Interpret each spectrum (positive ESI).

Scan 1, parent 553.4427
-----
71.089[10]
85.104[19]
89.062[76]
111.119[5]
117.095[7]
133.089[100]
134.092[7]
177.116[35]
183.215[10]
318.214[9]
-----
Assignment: Tentative composition C28H61N2O8+. Another ion of the same compound would help confirm this. Estimated probability 0.88. Retention 7.4 min.
Annotated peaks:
- 111.119: C8H15+

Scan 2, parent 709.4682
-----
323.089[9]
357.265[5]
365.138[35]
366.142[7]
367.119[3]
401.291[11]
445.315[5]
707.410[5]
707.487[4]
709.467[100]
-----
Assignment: Tentative composition C37H71KN2O6P+. Another ion of the same compound would help confirm this. Retention 8.7 min.

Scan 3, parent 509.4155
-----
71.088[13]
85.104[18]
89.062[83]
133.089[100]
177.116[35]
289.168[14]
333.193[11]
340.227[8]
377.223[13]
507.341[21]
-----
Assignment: Low-mass fragments fit 71.088 C5H11+. No formula scored well. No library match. Retention 7.3 min.

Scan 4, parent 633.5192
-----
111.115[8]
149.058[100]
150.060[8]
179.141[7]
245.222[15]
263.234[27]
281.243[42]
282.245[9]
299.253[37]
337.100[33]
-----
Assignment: Low-mass fragments fit 111.115 C8H15+. No formula scored well. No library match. Retention 6.1 min.

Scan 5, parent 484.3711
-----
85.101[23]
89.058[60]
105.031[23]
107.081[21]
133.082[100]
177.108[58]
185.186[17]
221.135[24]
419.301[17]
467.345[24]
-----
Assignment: Precursor loses NH3 to 467.345. Low-mass fragments fit 85.101 C6H13+. No formula scored well. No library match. Retention 6.4 min.

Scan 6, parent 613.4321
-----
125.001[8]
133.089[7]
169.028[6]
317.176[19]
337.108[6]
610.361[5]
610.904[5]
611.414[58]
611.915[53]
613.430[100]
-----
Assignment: Tentative composition C32H62NaO9+. Another ion of the same compound would help confirm this. Retention 8.6 min.

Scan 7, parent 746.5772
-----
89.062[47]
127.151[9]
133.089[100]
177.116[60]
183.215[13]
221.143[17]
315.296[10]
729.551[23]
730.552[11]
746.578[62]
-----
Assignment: Precursor loses NH3 to 729.551. No formula scored well. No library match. Retention 7.3 min.

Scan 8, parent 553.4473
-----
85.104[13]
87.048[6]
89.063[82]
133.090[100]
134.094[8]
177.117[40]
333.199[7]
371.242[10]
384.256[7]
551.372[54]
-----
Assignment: Tentative composition C28H61N2O8+. Another ion of the same compound would help confirm this. Some main peaks are unassigned, so the spectrum may be mixed. Retention 7.3 min.

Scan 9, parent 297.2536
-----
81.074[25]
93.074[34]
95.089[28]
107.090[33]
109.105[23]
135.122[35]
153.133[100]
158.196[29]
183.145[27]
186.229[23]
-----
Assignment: No formula scored well. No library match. Retention 7.1 min.

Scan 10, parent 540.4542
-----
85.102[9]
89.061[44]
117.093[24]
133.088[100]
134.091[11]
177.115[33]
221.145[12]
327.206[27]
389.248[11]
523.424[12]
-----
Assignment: Tentative composition C28H62NO8+. A better scan would help confirm this. Estimated probability 0.73. Retention 7.9 min.
Annotated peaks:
- 85.102: C6H13+
- 117.093: C6H13O2+
- 327.206: C14H31O8+
- 523.424: C28H59O8+ (NH3 lost)

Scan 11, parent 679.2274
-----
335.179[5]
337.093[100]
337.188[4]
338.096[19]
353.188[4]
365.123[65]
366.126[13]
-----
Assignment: Formula candidates: C32H39O16+ 0.35. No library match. Retention 6.6 min.

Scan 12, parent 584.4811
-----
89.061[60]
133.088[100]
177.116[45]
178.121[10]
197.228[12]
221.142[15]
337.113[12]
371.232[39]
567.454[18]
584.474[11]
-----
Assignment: Tentative composition C30H66NO9+. A better scan would help confirm this. Estimated probability 0.58. Retention 8.0 min.
Annotated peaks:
- 89.061: C4H9O2+
- 133.088: C6H13O3+
- 197.228: C14H29+
- 371.232: C16H35O9+
- 567.454: C30H63O9+ (NH3 lost)
- 584.474: precursor

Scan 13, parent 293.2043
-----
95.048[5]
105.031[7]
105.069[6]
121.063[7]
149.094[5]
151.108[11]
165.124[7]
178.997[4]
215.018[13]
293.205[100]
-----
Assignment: No formula scored well. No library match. Retention 6.3 min.

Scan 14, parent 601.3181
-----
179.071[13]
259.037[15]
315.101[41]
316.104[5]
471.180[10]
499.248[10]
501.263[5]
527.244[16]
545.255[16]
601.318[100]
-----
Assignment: Likely formula C28H51O10P ([M+Na]+, ion C28H51NaO10P+). A better scan would help confirm this. Estimated probability 0.75. Retention 8.2 min.
Annotated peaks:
- 179.071: C10H11O3+
- 471.180: C20H33NaO9P+
- 527.244: C24H41NaO9P+ (C4H10O lost)
- 545.255: C24H43NaO10P+ (C4H8 lost)
- 601.318: precursor

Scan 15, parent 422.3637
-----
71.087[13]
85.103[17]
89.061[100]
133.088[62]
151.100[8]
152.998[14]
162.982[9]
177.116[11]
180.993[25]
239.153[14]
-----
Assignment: Low-mass fragments fit 89.061 C4H9O2+, 85.103 C6H13+, 71.087 C5H11+. Commonly read as 89.061 (polyethylene glycol unit), though other structures fit. No formula scored well. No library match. Retention 7.7 min.

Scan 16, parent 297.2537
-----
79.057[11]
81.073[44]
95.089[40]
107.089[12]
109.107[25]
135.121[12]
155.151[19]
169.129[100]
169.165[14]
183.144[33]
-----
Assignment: No formula scored well. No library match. Retention 7.1 min.

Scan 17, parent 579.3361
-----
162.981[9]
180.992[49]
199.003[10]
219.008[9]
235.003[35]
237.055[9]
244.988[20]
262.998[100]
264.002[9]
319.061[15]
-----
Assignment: Tentative composition C28H52O10P+. A better scan would help confirm this. Retention 8.3 min.

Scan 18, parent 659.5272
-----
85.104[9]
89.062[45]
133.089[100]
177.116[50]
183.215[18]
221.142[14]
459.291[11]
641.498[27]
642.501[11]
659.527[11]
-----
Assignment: Tentative composition C39H72NaO6+. The call may need more than this one scan. Some main peaks are unassigned, so the spectrum may be mixed. Retention 7.4 min.

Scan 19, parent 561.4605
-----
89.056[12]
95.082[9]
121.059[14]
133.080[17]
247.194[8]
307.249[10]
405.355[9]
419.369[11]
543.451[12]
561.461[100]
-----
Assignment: Precursor loses H2O to 543.451. No formula scored well. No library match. Retention 6.9 min.

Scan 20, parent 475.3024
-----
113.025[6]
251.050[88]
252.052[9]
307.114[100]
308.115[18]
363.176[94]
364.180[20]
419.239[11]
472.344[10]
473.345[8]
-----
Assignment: Likely formula C28H43O4P ([M+H]+, ion C28H44O4P+). Retention 8.1 min.

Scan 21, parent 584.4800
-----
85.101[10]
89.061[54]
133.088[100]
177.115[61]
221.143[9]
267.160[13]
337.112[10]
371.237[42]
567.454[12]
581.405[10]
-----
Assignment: Tentative composition C30H66NO9+. A better scan would help confirm this. Estimated probability 0.65. Retention 8.0 min.
Annotated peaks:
- 85.101: C6H13+
- 89.061: C4H9O2+
- 133.088: C6H13O3+
- 267.160: C15H23O4+
- 567.454: C30H63O9+ (NH3 lost)

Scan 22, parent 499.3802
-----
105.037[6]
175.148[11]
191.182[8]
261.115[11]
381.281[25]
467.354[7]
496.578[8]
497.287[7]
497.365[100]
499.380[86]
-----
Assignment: Tentative composition C32H51O4+. A better scan would help confirm this. Retention 8.3 min.

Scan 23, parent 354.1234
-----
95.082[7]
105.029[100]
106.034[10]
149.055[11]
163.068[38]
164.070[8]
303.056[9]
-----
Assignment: No formula scored well. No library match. Retention 6.8 min.

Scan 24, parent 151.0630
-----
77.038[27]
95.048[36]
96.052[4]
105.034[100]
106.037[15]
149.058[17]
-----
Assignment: Likely formula C6H6N4O ([M+H]+, ion C6H7N4O+). A better scan would help confirm this. Estimated probability 0.80. Retention 6.0 min.

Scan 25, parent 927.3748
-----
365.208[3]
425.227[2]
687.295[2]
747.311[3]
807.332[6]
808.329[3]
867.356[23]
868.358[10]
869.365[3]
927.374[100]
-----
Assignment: Precursor loses C2H4O2 to 867.356, C6H12O6 to 747.311. No formula scored well. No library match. Retention 5.9 min.

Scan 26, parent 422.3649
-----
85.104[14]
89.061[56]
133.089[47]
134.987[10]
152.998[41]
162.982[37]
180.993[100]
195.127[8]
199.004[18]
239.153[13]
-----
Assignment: Low-mass fragments fit 89.061 C4H9O2+. Commonly read as 89.061 (polyethylene glycol unit), though other structures fit. No formula scored well. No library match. Retention 7.6 min.

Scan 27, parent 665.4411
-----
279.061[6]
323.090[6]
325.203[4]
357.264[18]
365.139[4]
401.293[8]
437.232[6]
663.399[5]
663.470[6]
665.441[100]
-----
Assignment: Formula candidates: C34H66O10P+ 0.24; C41H61O7+ 0.12. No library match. Retention 8.7 min.

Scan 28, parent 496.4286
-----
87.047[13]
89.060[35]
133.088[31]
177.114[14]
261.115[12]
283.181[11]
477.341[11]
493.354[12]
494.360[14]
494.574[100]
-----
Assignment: Low-mass fragments fit 89.060 C4H9O2+. Commonly read as 89.060 (polyethylene glycol unit), though other structures fit. No formula scored well. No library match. Retention 7.9 min.

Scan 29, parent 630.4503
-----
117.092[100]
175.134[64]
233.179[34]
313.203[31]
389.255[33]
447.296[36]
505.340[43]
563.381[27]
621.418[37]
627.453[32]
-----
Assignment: Tentative composition C32H65NNaO9+. Another ion of the same compound would help confirm this. Estimated probability 0.53. Retention 8.6 min.
Annotated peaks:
- 117.092: C6H13O2+
- 175.134: C9H19O3+
- 313.203: C17H29O5+

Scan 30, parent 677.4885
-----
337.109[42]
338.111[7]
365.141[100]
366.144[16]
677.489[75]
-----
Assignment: Tentative composition C34H70NaO11+. Another ion of the same compound would help confirm this. Estimated probability 0.67. Retention 8.0 min.

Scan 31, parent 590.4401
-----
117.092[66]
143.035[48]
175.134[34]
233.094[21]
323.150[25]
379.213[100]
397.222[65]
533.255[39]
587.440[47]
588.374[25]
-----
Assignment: Formula candidates: C35H60NO6+ 0.11. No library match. Retention 8.3 min.

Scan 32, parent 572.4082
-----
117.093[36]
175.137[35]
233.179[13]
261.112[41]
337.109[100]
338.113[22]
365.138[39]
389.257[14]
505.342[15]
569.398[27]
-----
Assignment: No formula scored well. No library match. Retention 8.1 min.

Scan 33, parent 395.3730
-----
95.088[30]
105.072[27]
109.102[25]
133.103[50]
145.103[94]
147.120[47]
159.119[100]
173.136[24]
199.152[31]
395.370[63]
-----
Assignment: Low-mass fragments fit 109.102 C8H13+, 95.088 C7H11+. No formula scored well. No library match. Retention 7.8 min.

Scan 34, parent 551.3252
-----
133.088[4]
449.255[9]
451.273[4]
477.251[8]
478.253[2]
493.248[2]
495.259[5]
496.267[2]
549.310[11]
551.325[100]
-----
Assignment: Likely formula C33H43FN2O4 ([M+H]+, ion C33H44FN2O4+). A better scan would help confirm this. Estimated probability 0.71. Retention 8.4 min.
Annotated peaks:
- 477.251: C29H34FN2O3+ (C4H10O lost)
- 493.248: C29H34FN2O4+ (C4H10 lost)
- 551.325: precursor
Structure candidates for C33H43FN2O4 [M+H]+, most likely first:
- Cc1nc2c(cc(C3CCC(C)(C)CC3)n2C)c(-c2cc(F)c3c(c2C)CCCO3)c1C(OC(C)(C)C)C(=O)O (27%)
- something else (73%)

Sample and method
Source: Homo sapiens
Instrument: maXis
Preparation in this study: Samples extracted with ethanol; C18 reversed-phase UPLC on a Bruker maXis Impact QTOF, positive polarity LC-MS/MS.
Clinical group: healthy late preterm infant
Material: oral cavity swab
Method: C18 RP-UPLC maXis Impact positive mode
